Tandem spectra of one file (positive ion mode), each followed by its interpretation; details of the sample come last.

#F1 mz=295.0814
[151.0391,25] [C8H7O3+],
[165.0548,7] [C9H9O3+],
[193.0496,38] [C10H9O4+],
[207.0650,8] [C11H11O4+],
[231.1127,5],
[232.0970,3],
[233.1295,5],
[235.0603,100] [C12H11O5+],
[249.0741,5],
[249.1250,6],
[251.1384,5],
[259.1074,4],
[277.0710,91] [C14H13O6+],
[277.1186,25],
[277.1542,7],
[278.1026,4]
ID: Likely formula C14H14O7 ([M+H]+, ion C14H15O7+). tR 2.4 min.

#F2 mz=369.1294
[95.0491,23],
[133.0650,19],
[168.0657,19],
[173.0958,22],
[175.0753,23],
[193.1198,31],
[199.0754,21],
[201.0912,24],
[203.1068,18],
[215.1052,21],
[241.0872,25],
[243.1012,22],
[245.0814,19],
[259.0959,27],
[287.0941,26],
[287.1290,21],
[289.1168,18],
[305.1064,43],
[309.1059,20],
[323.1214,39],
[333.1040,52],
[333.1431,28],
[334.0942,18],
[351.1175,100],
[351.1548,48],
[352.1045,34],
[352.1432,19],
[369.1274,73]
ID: Ion formula C16H21N2O8+; adduct and structure open. A better scan would help confirm this. tR 2.4 min.

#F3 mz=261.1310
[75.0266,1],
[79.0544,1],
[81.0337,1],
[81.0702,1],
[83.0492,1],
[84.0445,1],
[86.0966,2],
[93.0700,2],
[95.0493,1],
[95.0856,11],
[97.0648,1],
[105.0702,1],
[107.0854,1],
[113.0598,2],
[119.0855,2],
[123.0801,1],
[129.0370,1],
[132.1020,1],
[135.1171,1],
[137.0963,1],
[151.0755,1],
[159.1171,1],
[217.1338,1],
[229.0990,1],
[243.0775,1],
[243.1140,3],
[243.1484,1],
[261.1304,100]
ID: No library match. No confident formula. Low-mass fragments fit 159.1171 C12H15+, 137.0963 C9H13O+, 135.1171 C10H15+, 132.1020 C6H14NO2+, 119.0855 C9H11+, 107.0854 C8H11+, 105.0702 C8H9+, 97.0648 C6H9O+, 95.0856 C7H11+, 95.0493 C6H7O+, 93.0700 C7H9+, 86.0966 C5H12N+, 84.0445 C4H6NO+, 83.0492 C5H7O+, 81.0702 C6H9+, 81.0337 C5H5O+, 79.0544 C6H7+. tR 2.4 min.

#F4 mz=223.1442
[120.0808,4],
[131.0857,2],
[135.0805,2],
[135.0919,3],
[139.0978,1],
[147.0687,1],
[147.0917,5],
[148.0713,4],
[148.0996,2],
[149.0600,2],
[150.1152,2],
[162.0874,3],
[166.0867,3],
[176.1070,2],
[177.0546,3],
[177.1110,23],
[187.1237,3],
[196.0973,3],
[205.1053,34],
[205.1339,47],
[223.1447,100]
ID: Ion formula C12H19N2O2+; adduct and structure open. tR 2.5 min.

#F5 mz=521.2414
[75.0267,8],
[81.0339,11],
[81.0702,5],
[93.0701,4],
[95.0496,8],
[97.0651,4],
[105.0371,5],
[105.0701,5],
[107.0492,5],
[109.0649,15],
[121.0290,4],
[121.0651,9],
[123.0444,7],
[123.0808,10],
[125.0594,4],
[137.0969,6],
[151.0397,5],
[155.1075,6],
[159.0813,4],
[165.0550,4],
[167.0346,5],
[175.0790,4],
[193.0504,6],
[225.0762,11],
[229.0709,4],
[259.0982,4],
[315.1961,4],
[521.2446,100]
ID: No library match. No confident formula. Low-mass fragments fit 125.0594 C7H9O2+, 123.0444 C7H7O2+, 121.0651 C8H9O+, 109.0649 C7H9O+, 107.0492 C7H7O+, 105.0701 C8H9+, 97.0651 C6H9O+, 95.0496 C6H7O+, 93.0701 C7H9+, 81.0702 C6H9+, 81.0339 C5H5O+. tR 2.5 min.

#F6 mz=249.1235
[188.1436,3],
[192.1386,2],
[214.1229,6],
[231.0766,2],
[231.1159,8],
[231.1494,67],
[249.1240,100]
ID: Best ion formula, uncertain: C13H17N2O3+. tR 2.6 min.

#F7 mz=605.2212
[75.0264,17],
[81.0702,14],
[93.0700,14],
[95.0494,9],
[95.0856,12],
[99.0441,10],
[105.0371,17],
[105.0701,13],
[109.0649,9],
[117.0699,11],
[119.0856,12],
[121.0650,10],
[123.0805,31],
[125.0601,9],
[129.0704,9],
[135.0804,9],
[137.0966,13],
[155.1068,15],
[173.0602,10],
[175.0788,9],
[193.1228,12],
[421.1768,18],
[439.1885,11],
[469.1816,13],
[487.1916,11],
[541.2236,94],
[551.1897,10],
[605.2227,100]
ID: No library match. No confident formula. Mass differences fit 3 H2O to 551.1897. Low-mass fragments fit 155.1068 C9H15O2+, 137.0966 C9H13O+, 129.0704 C10H9+, 125.0601 C7H9O2+, 121.0650 C8H9O+, 119.0856 C9H11+, 117.0699 C9H9+, 109.0649 C7H9O+, 105.0701 C8H9+, 99.0441 C5H7O2+, 95.0856 C7H11+, 95.0494 C6H7O+, 93.0700 C7H9+, 81.0702 C6H9+. tR 2.6 min.

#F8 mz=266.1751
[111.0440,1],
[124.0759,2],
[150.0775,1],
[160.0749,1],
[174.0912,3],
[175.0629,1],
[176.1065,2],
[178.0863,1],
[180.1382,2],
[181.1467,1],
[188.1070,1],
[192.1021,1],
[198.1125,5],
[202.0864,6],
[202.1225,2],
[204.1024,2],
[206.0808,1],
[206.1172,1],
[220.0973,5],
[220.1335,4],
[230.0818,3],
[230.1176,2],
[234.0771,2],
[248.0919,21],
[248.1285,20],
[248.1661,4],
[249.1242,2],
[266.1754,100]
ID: Ion formula C15H24NO3+; adduct and structure open. tR 2.6 min.

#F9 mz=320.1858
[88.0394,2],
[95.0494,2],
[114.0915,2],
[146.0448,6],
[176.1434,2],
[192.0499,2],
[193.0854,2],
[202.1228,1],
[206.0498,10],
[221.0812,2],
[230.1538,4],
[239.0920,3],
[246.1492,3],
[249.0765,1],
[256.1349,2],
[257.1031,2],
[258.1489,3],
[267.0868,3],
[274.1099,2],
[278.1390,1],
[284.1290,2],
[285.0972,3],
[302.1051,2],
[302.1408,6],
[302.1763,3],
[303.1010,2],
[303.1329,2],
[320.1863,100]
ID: Best ion formula, uncertain: C18H26NO4+. tR 2.7 min.

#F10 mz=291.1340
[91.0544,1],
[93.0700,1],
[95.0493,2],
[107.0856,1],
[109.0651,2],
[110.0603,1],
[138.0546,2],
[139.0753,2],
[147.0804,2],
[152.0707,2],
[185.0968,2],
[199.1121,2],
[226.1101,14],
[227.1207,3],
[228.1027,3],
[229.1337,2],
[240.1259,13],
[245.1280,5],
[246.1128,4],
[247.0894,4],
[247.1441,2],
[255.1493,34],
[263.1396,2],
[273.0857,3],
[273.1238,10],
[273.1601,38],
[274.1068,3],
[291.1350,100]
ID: Best ion formula, uncertain: C15H19N2O4+. tR 2.7 min.

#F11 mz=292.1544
[97.0649,2] [C6H9O+],
[99.0442,2] [C5H7O2+],
[112.0760,2] [C6H10NO+],
[124.0394,2] [C6H6NO2+],
[125.0598,1] [C7H9O2+],
[139.0752,2] [C8H11O2+],
[155.0708,2] [C8H11O3+],
[211.0599,1],
[211.0964,2] [C11H15O4+],
[221.0811,2] [C12H13O4+],
[227.1133,3],
[230.1181,1] [C14H16NO2+],
[232.0977,2] [C13H14NO3+],
[239.0919,3],
[241.1300,3],
[246.1101,2],
[246.1491,2] [C15H20NO2+],
[248.1651,2] [C15H22NO2+],
[256.1539,5],
[257.0674,2],
[257.1019,2],
[274.0731,2],
[274.1084,7],
[274.1434,4] [C16H20NO3+],
[274.1686,3],
[275.1074,2],
[275.1409,2],
[292.1553,100] [C16H22NO4+ precursor]
ID: Best ion formula, uncertain: C16H22NO4+. tR 2.7 min.

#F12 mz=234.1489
[93.0697,1] [C7H9+],
[95.0492,1] [C6H7O+],
[97.0648,1] [C6H9O+],
[110.0604,1] [C6H8NO+],
[125.0595,1] [C7H9O2+],
[128.0706,1] [C6H10NO2+],
[144.0637,1],
[146.0599,1] [C9H8NO+],
[146.0965,2] [C10H12N+],
[152.0706,1] [C8H10NO2+],
[160.1121,1] [C11H14N+],
[161.1194,1] [C11H15N+•],
[170.0813,1],
[170.1177,1] [C9H16NO2+],
[171.1013,1],
[174.0912,1] [C11H12NO+],
[174.1273,1] [C12H16N+],
[188.1069,1] [C12H14NO+],
[188.1428,1] [C13H18N+],
[190.1226,1] [C12H16NO+],
[199.0958,1],
[202.1069,1],
[206.1173,1] [C12H16NO2+],
[216.0480,1],
[216.1017,2],
[216.1387,2] [C14H18NO+],
[216.1746,1],
[234.1488,100] [C14H20NO2+ precursor]
ID: Ion formula C14H20NO2+; adduct and structure open. tR 2.7 min.

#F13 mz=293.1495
[83.0492,2] [C5H7O+],
[85.0287,1] [C4H5O2+],
[95.0493,2] [C6H7O+],
[105.0699,1] [C8H9+],
[121.0650,1] [C8H9O+],
[122.0602,2] [C7H8NO+],
[131.0852,1] [C10H11+],
[151.0759,2] [C9H11O2+],
[159.0809,1] [C11H11O+],
[161.0959,1] [C11H13O+],
[169.0863,3] [C9H13O3+],
[181.0862,5] [C10H13O3+],
[187.0744,2],
[203.1199,2],
[205.0997,2],
[230.0818,2] [C13H12NO3+],
[231.1495,3] [C14H19N2O+],
[247.1071,2] [C13H15N2O3+],
[247.1458,4],
[248.0910,1] [C13H14NO4+],
[249.1609,1],
[257.1306,2],
[261.1223,2],
[275.0653,2],
[275.1024,7],
[275.1392,25] [C15H19N2O3+],
[276.1226,2] [C15H18NO4+],
[293.1506,100] [C15H21N2O4+ precursor]
ID: Likely formula C15H20N2O4 ([M+H]+, ion C15H21N2O4+). tR 2.7 min.

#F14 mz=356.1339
[75.0444,31] [C3H7O2+],
[85.0286,26] [C4H5O2+],
[87.0441,23] [C4H7O2+],
[97.0284,21] [C5H5O2+],
[99.0441,60] [C5H7O2+],
[101.0596,31] [C5H9O2+],
[111.0441,79] [C6H7O2+],
[115.0752,23] [C6H11O2+],
[129.0548,19] [C6H9O3+],
[143.0703,100] [C7H11O3+],
[175.0969,26] [C8H15O4+],
[246.1111,18],
[274.1082,23] [C15H16NO4+],
[275.0925,23] [C15H15O5+],
[292.0843,25],
[292.1191,38],
[293.1000,20],
[302.0671,21],
[310.0933,17] [C14H16NO7+],
[310.1296,23] [C15H20NO6+],
[320.0772,24],
[320.1140,44] [C16H18NO6+],
[321.0984,33],
[338.0872,42],
[338.1253,66],
[338.1601,26],
[339.1096,36],
[356.1360,71] [C16H22NO8+ precursor]
ID: Ion formula C16H22NO8+; adduct and structure open. A better scan would help confirm this. tR 2.7 min.

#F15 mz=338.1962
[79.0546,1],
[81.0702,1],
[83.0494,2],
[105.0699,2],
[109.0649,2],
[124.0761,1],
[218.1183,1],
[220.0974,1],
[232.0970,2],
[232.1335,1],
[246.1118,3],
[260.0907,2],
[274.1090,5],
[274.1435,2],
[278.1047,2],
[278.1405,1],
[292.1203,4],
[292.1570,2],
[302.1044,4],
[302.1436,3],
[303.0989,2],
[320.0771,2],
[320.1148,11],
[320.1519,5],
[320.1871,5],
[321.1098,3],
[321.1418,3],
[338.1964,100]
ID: Best ion formula, uncertain: C18H28NO5+. Another ion of the same compound would help confirm this. tR 2.7 min.

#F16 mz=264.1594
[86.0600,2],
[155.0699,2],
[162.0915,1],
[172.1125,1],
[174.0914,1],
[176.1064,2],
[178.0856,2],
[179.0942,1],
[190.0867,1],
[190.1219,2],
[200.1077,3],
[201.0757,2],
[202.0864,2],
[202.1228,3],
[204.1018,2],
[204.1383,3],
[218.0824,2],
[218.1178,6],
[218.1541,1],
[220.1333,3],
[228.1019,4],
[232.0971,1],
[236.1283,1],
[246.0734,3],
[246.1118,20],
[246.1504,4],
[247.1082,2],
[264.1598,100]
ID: Best ion formula, uncertain: C15H22NO3+. tR 2.7 min.

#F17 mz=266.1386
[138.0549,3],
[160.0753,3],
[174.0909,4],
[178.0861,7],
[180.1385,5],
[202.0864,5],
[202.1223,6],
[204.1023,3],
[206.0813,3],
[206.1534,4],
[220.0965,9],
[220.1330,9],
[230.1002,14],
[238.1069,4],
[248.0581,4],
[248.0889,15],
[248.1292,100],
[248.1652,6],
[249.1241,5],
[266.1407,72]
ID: Probably not a sample metabolite as such: calcium adduct ion, CaC11H25NO2Na+. tR 2.8 min.

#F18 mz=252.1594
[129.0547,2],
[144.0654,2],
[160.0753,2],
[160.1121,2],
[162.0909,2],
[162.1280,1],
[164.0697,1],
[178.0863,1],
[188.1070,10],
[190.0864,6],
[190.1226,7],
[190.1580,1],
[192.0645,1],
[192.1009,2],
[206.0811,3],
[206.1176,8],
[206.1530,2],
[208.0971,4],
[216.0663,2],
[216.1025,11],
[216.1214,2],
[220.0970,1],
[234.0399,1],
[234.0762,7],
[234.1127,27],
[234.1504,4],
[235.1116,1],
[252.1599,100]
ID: Best ion formula, uncertain: C14H22NO3+. tR 2.8 min.

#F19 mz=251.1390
[119.0853,2] [C9H11+],
[122.0600,10] [C7H8NO+],
[131.0853,2] [C10H11+],
[135.0806,3],
[138.0549,2] [C7H8NO2+],
[139.0865,2] [C7H11N2O+],
[140.0706,25] [C7H10NO2+],
[145.0648,2] [C10H9O+],
[145.1012,2],
[147.0804,2] [C10H11O+],
[159.0806,3] [C11H11O+],
[161.0961,2] [C11H13O+],
[163.0752,3] [C10H11O2+],
[177.0897,3],
[187.0732,2],
[191.0683,2],
[191.1037,2],
[205.0855,2] [C12H13O3+],
[205.1364,4],
[206.1177,3] [C12H16NO2+],
[207.1139,4],
[215.0827,13],
[215.1183,10] [C13H15N2O+],
[223.1441,2] [C12H19N2O2+],
[233.0925,40],
[233.1288,39] [C13H17N2O2+],
[234.1127,9] [C13H16NO3+],
[251.1395,100] [C13H19N2O3+ precursor]
ID: Likely formula C13H18N2O3 ([M+H]+, ion C13H19N2O3+). tR 2.8 min.

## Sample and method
Source given for the study: environmental samples
MS platform: Q Exactive
Extract: solid phase extraction (PPL), methanol
Material: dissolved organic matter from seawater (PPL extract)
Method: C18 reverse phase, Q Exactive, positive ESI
Data set: Lab ETNP 2017 and 2018
Tags: DOM, marine metabolomes
MassIVE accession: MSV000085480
